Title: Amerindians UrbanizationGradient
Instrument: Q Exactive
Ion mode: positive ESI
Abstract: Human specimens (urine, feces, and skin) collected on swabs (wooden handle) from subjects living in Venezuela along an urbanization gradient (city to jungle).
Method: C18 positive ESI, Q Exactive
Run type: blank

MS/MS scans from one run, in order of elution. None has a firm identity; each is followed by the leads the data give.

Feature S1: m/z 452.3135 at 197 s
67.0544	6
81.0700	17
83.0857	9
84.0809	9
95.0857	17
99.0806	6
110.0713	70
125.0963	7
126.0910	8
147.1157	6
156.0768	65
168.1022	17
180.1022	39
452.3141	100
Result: Ion C24H42N3O5+, likely [M+H]+ of C24H41N3O5; structure open. Estimated probability 0.78.
Chance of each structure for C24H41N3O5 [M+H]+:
O=C(CCCCCCCC1OC1CCCCCCCCO)NC(Cc1cnc[nH]1)C(=O)O (in silico) 0.08
O=C(O)CCCCCCCCCCCCCCCCC(=O)NC(Cc1cnc[nH]1)C(=O)O (in silico) 0.08
not listed 0.84
Assigned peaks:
67.0544: C5H7+
81.0700: C6H9+
83.0857: C6H11+
84.0809: C5H10N+
95.0857: C7H11+
99.0806: C6H11O+
110.0713: C5H8N3+
125.0963: C8H13O+
126.0910: C7H12NO+
156.0768: C6H10N3O2+
168.1022: C9H14NO2+
180.1022: C10H14NO2+
452.3141: precursor

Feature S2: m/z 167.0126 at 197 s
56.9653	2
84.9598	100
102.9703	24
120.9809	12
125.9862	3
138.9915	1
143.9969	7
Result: Reads as calcium adduct ion (CaC5H7N2O2+). Estimated probability 0.89.

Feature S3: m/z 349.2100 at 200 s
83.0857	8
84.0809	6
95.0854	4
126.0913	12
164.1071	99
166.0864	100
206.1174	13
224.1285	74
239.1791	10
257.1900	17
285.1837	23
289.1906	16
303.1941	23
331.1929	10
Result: Ion C19H29N2O4+, likely [M+H]+ of C19H28N2O4; structure open. Estimated probability 0.77.
Assigned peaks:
83.0857: C6H11+
84.0809: C5H10N+
126.0913: C7H12NO+
164.1071: C10H14NO+
166.0864: C9H12NO2+
206.1174: C12H16NO2+
224.1285: C12H18NO3+
239.1791: C18H23+
257.1900: C18H25O+
289.1906: C17H25N2O2+

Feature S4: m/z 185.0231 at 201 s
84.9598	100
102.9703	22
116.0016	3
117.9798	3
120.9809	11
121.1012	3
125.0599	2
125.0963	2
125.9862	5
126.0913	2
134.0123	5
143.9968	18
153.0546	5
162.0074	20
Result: Reads as calcium adduct ion (CaC5H9N2O3+). Estimated probability 0.93.

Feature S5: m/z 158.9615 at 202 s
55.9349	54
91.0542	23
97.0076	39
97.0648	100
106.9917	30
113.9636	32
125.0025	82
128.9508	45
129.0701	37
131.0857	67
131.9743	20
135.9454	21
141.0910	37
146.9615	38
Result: Reads as iron adduct ion (FeC3H5NO3+). Estimated probability 0.97.

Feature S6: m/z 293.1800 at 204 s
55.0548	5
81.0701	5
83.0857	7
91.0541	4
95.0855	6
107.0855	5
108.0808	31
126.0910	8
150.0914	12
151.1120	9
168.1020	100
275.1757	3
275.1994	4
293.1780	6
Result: Low-mass fragments fit 108.0808 C7H10N+, 83.0857 C6H11+, 81.0701 C6H9+.

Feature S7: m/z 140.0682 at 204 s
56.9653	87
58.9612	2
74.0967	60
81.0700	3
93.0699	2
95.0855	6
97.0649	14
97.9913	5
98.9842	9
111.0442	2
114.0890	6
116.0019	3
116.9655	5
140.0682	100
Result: Not annotated.

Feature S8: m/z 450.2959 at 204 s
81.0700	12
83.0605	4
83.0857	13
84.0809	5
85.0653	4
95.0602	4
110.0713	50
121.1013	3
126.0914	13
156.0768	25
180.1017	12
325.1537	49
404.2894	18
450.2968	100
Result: Best ion formula, uncertain: C24H40N3O5+. Likely class: Carboxylic acids and derivatives. Estimated probability 0.64.
Assigned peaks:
81.0700: C6H9+
83.0605: C4H7N2+
83.0857: C6H11+
84.0809: C5H10N+
85.0653: C5H9O+
95.0602: C5H7N2+
110.0713: C5H8N3+
121.1013: C9H13+
126.0914: C7H12NO+
156.0768: C6H10N3O2+
180.1017: C10H14NO2+
404.2894: C23H38N3O3+
450.2968: precursor

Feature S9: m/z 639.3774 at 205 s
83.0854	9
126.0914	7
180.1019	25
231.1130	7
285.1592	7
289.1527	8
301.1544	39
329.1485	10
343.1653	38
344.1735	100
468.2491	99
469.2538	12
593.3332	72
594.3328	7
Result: Best ion formula, uncertain: C35H51N4O7+. Likely class: Tetrapyrroles and derivatives. Estimated probability 0.77.
Assigned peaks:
83.0854: C6H11+
126.0914: C7H12NO+
180.1019: C10H14NO2+
231.1130: C13H15N2O2+
285.1592: C17H21N2O2+
301.1544: C17H21N2O3+
329.1485: C18H21N2O4+
343.1653: C19H23N2O4+
344.1735: C19H24N2O4+•
468.2491: C26H34N3O5+
593.3332: C33H45N4O6+

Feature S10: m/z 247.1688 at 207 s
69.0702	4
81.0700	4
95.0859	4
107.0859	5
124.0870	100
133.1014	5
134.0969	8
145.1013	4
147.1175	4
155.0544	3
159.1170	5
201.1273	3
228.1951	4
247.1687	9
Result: Ion formula C16H23O2+; adduct and structure open. A better scan would help confirm this.

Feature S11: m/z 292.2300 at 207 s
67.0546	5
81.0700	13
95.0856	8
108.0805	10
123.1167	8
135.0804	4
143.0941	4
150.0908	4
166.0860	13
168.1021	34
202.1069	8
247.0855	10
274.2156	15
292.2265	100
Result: Low-mass fragments fit 81.0700 C6H9+, 67.0546 C5H7+.

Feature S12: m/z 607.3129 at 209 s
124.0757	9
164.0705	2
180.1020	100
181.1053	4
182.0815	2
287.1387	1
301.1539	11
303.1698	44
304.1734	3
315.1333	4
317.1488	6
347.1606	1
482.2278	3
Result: Best ion formula, uncertain: C33H43N4O7+. Likely class: Tetrapyrroles and derivatives. Estimated probability 0.89.
Assigned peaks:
124.0757: C7H10NO+
180.1020: C10H14NO2+
301.1539: C17H21N2O3+
303.1698: C17H23N2O3+
317.1488: C17H21N2O4+

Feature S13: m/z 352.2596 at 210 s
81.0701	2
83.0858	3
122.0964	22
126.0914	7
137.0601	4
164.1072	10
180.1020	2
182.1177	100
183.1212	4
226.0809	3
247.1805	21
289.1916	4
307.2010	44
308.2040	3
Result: Best ion formula, uncertain: C19H34N3O3+. Estimated probability 0.82.
Assigned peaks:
122.0964: C8H12N+
126.0914: C7H12NO+
164.1072: C10H14NO+
182.1177: C10H16NO2+
247.1805: C15H23N2O+
307.2010: C17H27N2O3+

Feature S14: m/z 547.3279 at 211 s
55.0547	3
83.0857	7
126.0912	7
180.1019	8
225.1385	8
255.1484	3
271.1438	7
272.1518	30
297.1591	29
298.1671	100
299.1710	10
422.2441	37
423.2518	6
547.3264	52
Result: Best ion formula, uncertain: C32H43N4O4+. A better scan would help confirm this. Estimated probability 0.66.
Assigned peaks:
83.0857: C6H11+
126.0912: C7H12NO+
180.1019: C10H14NO2+
225.1385: C15H17N2+
271.1438: C16H19N2O2+
272.1518: C16H20N2O2+•
297.1591: C18H21N2O2+
298.1671: C18H22N2O2+•
422.2441: C25H32N3O3+
547.3264: precursor

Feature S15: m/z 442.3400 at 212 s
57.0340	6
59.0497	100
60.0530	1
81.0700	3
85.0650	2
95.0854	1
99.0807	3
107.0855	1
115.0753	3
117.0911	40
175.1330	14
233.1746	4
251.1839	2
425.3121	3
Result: Likely PPG (7), CC(O)COC(C)COC(C)COC(C)COC(C)COC(C)COC(C)CO (C21H44O8, [M+NH4]+). Likely class: Organooxygen compounds. Estimated probability 0.86.
Chance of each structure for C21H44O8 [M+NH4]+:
PPG (7), CC(O)COC(C)COC(C)COC(C)COC(C)COC(C)COC(C)CO 0.86
CC(O)COCC(C)OCC(C)OCC(C)OCC(C)OCC(C)OCC(C)O 0.03
not listed 0.11
Assigned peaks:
57.0340: C3H5O+
59.0497: C3H7O+
117.0911: C6H13O2+
175.1330: C9H19O3+
